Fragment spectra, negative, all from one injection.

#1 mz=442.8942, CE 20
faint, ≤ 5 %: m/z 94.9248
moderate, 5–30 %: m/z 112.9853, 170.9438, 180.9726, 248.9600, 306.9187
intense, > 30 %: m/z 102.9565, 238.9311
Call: Likely inorganic or metal-containing ion. (p = 0.80). Eluted at 1.1 min.

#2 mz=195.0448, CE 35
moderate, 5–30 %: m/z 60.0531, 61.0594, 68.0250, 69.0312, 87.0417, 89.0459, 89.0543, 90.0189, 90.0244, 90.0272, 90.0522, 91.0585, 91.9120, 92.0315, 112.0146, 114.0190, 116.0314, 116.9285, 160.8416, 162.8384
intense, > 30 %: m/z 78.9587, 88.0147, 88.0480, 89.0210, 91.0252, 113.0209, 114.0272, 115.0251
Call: No confident match or formula. Eluted at 1.8 min.

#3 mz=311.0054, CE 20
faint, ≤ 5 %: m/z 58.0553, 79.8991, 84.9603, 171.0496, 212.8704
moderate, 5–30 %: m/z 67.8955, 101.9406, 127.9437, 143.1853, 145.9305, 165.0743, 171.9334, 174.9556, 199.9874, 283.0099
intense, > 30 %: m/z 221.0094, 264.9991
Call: Precursor loses CO to 283.0099, CH2O2 to 264.9991. Eluted at 5.2 min.

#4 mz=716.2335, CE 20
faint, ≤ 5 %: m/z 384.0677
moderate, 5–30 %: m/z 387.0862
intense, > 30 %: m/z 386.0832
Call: Tentative formulas, best first: C31H43NO16P- (100% of fragment height). Eluted at 5.2 min.

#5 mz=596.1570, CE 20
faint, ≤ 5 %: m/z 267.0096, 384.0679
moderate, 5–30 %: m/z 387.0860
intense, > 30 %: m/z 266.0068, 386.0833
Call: No annotation. Eluted at 5.3 min.

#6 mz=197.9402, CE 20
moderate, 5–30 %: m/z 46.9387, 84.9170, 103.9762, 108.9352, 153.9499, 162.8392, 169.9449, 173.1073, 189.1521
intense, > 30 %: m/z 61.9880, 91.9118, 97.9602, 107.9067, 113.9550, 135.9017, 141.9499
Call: Likely inorganic or metal-containing ion. (p = 0.80). Eluted at 9.8 min.

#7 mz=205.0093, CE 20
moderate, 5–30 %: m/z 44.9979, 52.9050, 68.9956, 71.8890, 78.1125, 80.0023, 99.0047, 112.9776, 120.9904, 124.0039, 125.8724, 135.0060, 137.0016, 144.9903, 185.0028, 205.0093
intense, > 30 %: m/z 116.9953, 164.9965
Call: Composition C6H3F6O-; not identified further. (p = 0.93). Eluted at 12.2 min.

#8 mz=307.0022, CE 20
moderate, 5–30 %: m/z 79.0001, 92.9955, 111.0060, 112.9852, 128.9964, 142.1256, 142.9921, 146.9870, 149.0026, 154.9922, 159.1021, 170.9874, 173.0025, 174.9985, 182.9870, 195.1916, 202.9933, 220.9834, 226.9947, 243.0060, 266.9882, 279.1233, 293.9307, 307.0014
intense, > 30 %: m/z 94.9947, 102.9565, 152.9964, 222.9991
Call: Unassigned. Eluted at 12.3 min.

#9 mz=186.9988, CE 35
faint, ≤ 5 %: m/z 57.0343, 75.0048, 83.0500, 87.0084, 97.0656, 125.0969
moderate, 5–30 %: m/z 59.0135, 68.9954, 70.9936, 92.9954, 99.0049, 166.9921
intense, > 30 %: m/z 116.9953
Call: Tentative composition C6HF6-. (p = 0.56). Eluted at 12.6 min.

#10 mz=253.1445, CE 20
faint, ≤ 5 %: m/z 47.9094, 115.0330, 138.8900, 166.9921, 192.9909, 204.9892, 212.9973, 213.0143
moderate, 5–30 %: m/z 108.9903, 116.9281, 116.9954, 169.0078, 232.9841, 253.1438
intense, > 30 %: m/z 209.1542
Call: Tentatively C=C1C(=O)OC(CCCCCCCC)C1C(=O)O (C14H22O4, [M-H]-). (p = 0.66) The spectrum may be mixed. Eluted at 12.9 min.
Candidates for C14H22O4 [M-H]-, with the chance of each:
C=C1C(=O)OC(CCCCCCCC)C1C(=O)O (66%)
other (34%)

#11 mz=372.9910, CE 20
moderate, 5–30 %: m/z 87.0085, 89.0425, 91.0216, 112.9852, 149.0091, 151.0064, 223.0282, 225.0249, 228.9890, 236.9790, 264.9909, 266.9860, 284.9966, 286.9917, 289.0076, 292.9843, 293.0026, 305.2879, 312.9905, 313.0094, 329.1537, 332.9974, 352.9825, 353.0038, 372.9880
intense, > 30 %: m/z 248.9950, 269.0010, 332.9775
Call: Unassigned. The spectrum may be mixed. Eluted at 13.6 min.

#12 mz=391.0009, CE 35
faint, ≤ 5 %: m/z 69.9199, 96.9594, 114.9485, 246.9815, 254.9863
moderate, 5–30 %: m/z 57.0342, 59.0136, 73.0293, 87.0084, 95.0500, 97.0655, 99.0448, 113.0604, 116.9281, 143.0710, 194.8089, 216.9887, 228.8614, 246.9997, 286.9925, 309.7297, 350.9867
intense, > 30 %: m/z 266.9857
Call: No confident match or formula. Eluted at 14.5 min.

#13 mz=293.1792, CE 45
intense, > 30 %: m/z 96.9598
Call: Tentatively sodium-tetradecyl-sulfate, CCCCC(CC)CCC(CC(C)C)OS(=O)(=O)O or a related isomer (C14H30O4S, [M-H]-). Class: Organic sulfuric acids and derivatives. (p = 0.51). Eluted at 15.2 min.
Candidates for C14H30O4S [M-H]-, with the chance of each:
sodium-tetradecyl-sulfate, CCCCC(CC)CCC(CC(C)C)OS(=O)(=O)O (41%)
Myristyl sulfate, CCCCCCCCCCCCCCOS(=O)(=O)O (10%)
7-methyltridecyl hydrogen sulfate, CCCCCCC(C)CCCCCCOS(=O)(=O)O (3%)
other (46%)

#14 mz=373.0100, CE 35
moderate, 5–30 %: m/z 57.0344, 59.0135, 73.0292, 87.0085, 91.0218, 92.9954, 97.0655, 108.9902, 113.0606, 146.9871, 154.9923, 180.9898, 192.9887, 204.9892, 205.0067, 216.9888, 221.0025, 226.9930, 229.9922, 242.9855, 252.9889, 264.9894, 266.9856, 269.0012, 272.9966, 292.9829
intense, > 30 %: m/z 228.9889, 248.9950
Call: Unassigned. Eluted at 16.5 min.

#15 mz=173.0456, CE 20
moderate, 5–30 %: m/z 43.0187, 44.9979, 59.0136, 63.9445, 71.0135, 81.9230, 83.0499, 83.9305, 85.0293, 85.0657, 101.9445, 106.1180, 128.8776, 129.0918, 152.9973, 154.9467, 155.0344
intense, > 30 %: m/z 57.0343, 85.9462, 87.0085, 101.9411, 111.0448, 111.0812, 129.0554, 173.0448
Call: Composition C7H9O5-; not identified further. A better scan would help confirm this. The spectrum may be mixed. Eluted at 17.3 min.

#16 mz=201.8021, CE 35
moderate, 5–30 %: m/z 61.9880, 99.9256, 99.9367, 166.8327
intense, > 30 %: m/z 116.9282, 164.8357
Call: Likely inorganic or metal-containing ion. (p = 0.80). Eluted at 18.0 min.

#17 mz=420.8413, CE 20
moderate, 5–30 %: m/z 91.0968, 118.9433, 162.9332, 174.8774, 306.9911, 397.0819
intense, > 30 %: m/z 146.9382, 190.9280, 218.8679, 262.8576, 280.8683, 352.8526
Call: Likely inorganic or metal-containing ion. (p = 0.80). Eluted at 18.8 min.

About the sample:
Species: Homo sapiens
MS platform: Thermo Orbitrap Fusion Lumos Tribrid
Study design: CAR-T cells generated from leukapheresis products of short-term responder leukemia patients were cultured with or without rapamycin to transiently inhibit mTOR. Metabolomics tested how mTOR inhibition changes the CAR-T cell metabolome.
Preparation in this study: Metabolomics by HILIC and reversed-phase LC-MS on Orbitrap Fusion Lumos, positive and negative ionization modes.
Material: CAR-T cells
Health: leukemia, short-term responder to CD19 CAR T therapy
Treatment: rapamycin (mTOR inhibitor)
Method: reversed-phase negative mode
Study: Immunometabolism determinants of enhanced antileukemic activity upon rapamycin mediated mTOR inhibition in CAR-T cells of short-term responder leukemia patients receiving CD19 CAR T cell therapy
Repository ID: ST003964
